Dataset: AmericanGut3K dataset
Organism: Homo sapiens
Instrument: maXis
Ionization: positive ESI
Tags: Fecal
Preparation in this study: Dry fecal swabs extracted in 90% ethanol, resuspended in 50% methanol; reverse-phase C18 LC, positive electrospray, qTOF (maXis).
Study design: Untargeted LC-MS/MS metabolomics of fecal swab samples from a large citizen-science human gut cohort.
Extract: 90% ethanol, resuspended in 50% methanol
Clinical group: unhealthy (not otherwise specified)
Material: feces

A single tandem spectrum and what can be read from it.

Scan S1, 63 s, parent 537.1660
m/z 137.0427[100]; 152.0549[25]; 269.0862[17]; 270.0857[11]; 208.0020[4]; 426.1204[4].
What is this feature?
[2M+H]+ of C10H12N4O5; best candidate, uncertain: Inosine, O=c1nc[nH]c2c1ncn2C1OC(CO)C(O)C1O. Another ion of the same compound would help confirm this.
